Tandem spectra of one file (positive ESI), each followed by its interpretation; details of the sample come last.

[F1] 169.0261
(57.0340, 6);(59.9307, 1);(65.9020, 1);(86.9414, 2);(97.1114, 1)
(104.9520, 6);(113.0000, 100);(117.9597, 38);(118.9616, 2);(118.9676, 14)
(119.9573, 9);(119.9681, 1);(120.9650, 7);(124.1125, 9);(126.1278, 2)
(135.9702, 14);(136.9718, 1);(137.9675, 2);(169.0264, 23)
C4H10O5P+; most likely C4H9O5P as [M+H]+. No structure assigned. This scan alone may not settle the call. Retention time: 8.0 min.
Candidates for C4H9O5P [M+H]+, with the chance of each: methyl oxiran-2-ylmethyl hydrogen phosphate, COP(=O)(O)OCC1CO1, p=0.12; COP1(=O)OCC(O)CO1, p=0.03; other, p=0.85
Peak formulas, by exact mass: m/z 169.0264 C4H10O5P+ precursor; m/z 113.0000 CH6O4P+ (C3H4O lost); m/z 57.0340 C3H5O+

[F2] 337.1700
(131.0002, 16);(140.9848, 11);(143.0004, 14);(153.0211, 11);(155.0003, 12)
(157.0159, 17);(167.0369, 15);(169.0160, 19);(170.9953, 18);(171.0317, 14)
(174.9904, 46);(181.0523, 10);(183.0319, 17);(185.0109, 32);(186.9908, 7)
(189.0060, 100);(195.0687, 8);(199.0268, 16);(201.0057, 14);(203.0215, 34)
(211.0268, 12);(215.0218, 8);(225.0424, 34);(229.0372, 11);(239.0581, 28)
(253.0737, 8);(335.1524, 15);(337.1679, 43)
Likely nickel adduct ion: NiC15H35O2S+. Retention time: 7.7 min.

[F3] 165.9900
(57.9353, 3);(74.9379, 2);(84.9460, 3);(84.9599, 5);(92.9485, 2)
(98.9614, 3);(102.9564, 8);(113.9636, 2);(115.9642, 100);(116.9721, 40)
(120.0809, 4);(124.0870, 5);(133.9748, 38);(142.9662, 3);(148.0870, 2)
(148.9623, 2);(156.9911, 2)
Likely inorganic or metal-containing ion. Retention time: 8.0 min.

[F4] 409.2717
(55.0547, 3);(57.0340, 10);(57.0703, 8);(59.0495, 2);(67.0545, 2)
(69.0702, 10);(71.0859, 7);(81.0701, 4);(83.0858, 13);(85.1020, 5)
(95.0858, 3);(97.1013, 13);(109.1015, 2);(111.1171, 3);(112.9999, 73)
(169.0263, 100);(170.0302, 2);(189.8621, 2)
C20H42O6P+; most likely C20H41O6P as [M+H]+. No structure assigned. Retention time: 7.8 min.
Candidates for C20H41O6P [M+H]+, with the chance of each: CCCCCCCCCCCCCCCC1OCC(COP(=O)(O)OC)O1 (in silico), p=0.19; other, p=0.81
Peak formulas, by exact mass: m/z 169.0263 C4H10O5P+; m/z 112.9999 CH6O4P+; m/z 97.1013 C7H13+; m/z 85.1020 C6H13+; m/z 83.0858 C6H11+; m/z 71.0859 C5H11+; m/z 69.0702 C5H9+; m/z 57.0703 C4H9+; m/z 57.0340 C3H5O+

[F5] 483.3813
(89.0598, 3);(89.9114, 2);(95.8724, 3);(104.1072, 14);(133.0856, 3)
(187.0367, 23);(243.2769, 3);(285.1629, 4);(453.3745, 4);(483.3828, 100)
Tentative composition C30H52NaO3+. This scan alone may not settle the call. Retention time: 7.8 min.

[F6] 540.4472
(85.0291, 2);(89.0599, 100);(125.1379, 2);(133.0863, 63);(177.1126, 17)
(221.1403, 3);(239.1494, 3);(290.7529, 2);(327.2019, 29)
[M+NH4]+ of C28H58O8; a weak lead is CCCCCCCCCCCCCCOCCOCCOCCOCCOCCOCCOCCO or something close to it. Likely class: Organooxygen compounds. Retention time: 7.6 min.
Candidates for C28H58O8 [M+NH4]+, with the chance of each: CCCCCCCCCCCCCCOCCOCCOCCOCCOCCOCCOCCO, p=0.61; other, p=0.39
Peak formulas, by exact mass: m/z 327.2019 C14H31O8+

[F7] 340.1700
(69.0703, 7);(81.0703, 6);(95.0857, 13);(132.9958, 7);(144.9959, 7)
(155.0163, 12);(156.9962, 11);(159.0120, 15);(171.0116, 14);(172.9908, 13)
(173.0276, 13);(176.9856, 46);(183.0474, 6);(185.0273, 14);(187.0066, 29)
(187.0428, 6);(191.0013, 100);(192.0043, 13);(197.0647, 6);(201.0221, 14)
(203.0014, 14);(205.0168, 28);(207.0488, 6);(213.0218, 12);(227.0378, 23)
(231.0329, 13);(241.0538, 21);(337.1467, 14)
By mass alone: 95.0857 C7H11+, 81.0703 C6H9+, 69.0703 C5H9+. Retention time: 7.8 min.

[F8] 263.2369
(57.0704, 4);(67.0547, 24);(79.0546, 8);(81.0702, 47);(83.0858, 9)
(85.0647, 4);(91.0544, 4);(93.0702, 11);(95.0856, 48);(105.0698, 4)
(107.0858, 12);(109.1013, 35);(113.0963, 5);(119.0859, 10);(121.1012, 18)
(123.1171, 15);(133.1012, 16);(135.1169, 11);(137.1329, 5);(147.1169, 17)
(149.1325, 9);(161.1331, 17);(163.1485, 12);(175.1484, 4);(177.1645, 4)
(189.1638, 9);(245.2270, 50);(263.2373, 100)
The ion is C18H31O+. Likely class: Fatty Acyls. Retention time: 7.8 min.
Peak formulas, by exact mass: m/z 263.2373 C18H31O+ precursor; m/z 245.2270 C18H29+ (H2O lost); m/z 189.1638 C14H21+ (C4H10O lost); m/z 177.1645 C13H21+ (C5H10O lost); m/z 175.1484 C13H19+ (C5H12O lost); m/z 163.1485 C12H19+; m/z 161.1331 C12H17+; m/z 149.1325 C11H17+; m/z 147.1169 C11H15+; m/z 137.1329 C10H17+; m/z 135.1169 C10H15+; m/z 133.1012 C10H13+; m/z 123.1171 C9H15+; m/z 121.1012 C9H13+; m/z 119.0859 C9H11+; m/z 113.0963 C7H13O+; m/z 109.1013 C8H13+; m/z 107.0858 C8H11+; m/z 105.0698 C8H9+; m/z 95.0856 C7H11+; m/z 93.0702 C7H9+; m/z 91.0544 C7H7+; m/z 85.0647 C5H9O+; m/z 83.0858 C6H11+; m/z 81.0702 C6H9+; m/z 79.0546 C6H7+; m/z 67.0547 C5H7+; m/z 57.0704 C4H9+

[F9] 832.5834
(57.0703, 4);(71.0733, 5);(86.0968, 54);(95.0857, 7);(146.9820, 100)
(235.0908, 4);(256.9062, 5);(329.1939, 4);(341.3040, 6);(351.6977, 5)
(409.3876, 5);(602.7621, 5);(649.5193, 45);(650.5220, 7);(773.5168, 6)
C46H84NNaO8P+; most likely C46H84NO8P as [M+Na]+. No structure assigned. Likely class: Glycerophospholipids. Retention time: 7.8 min.
Peak formulas, by exact mass: m/z 146.9820 C2H5NaO4P+; m/z 95.0857 C7H11+; m/z 86.0968 C5H12N+; m/z 57.0703 C4H9+

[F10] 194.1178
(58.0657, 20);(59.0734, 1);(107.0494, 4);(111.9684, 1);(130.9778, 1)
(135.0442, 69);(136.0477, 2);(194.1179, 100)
Tentatively (4-carboxyphenyl)methyl-trimethylazanium, C[N+](C)(C)Cc1ccc(C(=O)O)cc1 (C11H16NO2, [M]+). Retention time: 8.0 min.
Candidates for C11H16NO2 [M]+, with the chance of each: (4-carboxyphenyl)methyl-trimethylazanium, C[N+](C)(C)Cc1ccc(C(=O)O)cc1, p=0.58; (3-carboxyphenyl)methyl-trimethylazanium, C[N+](C)(C)Cc1cccc(C(=O)O)c1, p=0.06; other, p=0.36
Peak formulas, by exact mass: m/z 194.1179 C11H16NO2+ precursor; m/z 135.0442 C8H7O2+ (C3H9N lost); m/z 107.0494 C7H7O+ (C4H9NO lost); m/z 58.0657 C3H8N+

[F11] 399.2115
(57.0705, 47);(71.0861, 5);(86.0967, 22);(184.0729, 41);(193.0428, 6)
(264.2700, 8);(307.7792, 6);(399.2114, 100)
By mass alone: 86.0967 C5H12N+, 71.0861 C5H11+, 57.0705 C4H9+. Retention time: 8.0 min.

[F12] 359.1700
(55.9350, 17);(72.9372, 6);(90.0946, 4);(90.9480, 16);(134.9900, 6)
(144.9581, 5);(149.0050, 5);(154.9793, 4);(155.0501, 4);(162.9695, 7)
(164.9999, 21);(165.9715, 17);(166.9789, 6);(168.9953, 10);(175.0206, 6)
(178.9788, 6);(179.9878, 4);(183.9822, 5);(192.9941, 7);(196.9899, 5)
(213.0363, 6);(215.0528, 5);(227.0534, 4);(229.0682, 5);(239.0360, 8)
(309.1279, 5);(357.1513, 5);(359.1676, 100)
Likely iron adduct ion: FeC17H35O2S+. Retention time: 7.7 min.

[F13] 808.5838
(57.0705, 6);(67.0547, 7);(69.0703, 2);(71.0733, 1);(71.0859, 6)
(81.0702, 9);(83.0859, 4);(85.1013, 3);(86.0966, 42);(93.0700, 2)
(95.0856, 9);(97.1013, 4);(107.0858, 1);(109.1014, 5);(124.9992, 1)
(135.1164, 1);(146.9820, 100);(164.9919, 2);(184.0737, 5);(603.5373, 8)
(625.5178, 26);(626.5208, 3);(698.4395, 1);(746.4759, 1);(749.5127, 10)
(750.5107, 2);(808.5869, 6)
C44H84NNaO8P+; most likely C44H84NO8P as [M+Na]+. No structure assigned. Likely class: Glycerophospholipids. Retention time: 8.0 min.
Peak formulas, by exact mass: m/z 808.5869 C44H84NNaO8P+ precursor; m/z 749.5127 C41H75NaO8P+ (C3H9N lost); m/z 603.5373 C39H71O4+; m/z 146.9820 C2H5NaO4P+; m/z 109.1014 C8H13+; m/z 97.1013 C7H13+; m/z 95.0856 C7H11+; m/z 86.0966 C5H12N+; m/z 81.0702 C6H9+; m/z 71.0859 C5H11+; m/z 67.0547 C5H7+; m/z 57.0705 C4H9+

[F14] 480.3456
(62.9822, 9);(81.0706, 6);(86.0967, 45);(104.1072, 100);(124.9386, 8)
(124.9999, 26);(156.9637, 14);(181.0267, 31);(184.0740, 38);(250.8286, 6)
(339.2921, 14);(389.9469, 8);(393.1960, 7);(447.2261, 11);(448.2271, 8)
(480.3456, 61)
C24H51NO6P+; most likely C24H50NO6P as [M+H]+. No structure assigned. Likely class: Glycerophospholipids. This scan alone may not settle the call. Retention time: 7.9 min.
Peak formulas, by exact mass: m/z 480.3456 C24H51NO6P+ precursor; m/z 184.0740 C5H15NO4P+; m/z 181.0267 C5H10O5P+; m/z 124.9999 C2H6O4P+; m/z 104.1072 C5H14NO+; m/z 86.0967 C5H12N+; m/z 81.0706 C6H9+

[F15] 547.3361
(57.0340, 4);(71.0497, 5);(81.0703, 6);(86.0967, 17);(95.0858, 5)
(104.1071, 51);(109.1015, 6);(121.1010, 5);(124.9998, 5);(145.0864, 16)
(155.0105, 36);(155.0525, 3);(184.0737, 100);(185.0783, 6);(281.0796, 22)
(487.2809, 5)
By mass alone: 145.0864 C7H13O3+, 121.1010 C9H13+, 109.1015 C8H13+, 104.1071 C5H14NO+, 95.0858 C7H11+, 86.0967 C5H12N+, 81.0703 C6H9+, 71.0497 C4H7O+. Candidate ion formulas, none certain: C28H48N2NaO7+, score 0.29. Retention time: 7.9 min.

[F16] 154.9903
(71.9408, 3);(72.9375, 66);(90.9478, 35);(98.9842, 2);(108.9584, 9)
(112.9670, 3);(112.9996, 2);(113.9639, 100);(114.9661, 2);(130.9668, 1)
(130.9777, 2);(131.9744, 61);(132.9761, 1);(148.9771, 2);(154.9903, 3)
Likely inorganic or metal-containing ion. Retention time: 8.0 min.

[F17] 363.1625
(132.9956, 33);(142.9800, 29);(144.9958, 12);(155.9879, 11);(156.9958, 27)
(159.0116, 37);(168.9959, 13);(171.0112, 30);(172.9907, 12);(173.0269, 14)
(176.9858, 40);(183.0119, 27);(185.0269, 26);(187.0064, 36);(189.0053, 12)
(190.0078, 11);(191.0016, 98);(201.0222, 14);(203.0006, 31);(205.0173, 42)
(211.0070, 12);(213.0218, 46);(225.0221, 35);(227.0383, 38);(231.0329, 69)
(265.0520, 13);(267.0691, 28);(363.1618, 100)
Candidate ion formulas, none certain: C20H25ClFN2O+, score 0.22. Retention time: 7.7 min.

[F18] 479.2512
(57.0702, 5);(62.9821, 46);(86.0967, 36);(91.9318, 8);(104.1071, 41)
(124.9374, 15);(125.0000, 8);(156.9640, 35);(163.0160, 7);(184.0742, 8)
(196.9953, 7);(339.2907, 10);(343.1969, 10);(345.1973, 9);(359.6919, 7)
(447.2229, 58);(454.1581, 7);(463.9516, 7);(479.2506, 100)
By mass alone: 104.1071 C5H14NO+, 86.0967 C5H12N+, 57.0702 C4H9+. Retention time: 7.7 min.

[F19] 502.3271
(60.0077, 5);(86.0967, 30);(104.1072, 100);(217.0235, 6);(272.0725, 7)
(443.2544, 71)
C24H50NNaO6P+; most likely C24H50NO6P as [M+Na]+. No structure assigned. Likely class: Glycerophospholipids. Retention time: 7.7 min.
Peak formulas, by exact mass: m/z 443.2544 C21H41NaO6P+ (C3H9N lost); m/z 217.0235 C6H11NaO5P+; m/z 104.1072 C5H14NO+; m/z 86.0967 C5H12N+; m/z 60.0077 CH2NO2+

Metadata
Organism or sample type: Mus musculus
Instrument: Q Exactive
Extract: methanol-water (1:1)
Method: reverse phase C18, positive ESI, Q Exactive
Study: ABX 3D Mouse Plates 1-16
MassIVE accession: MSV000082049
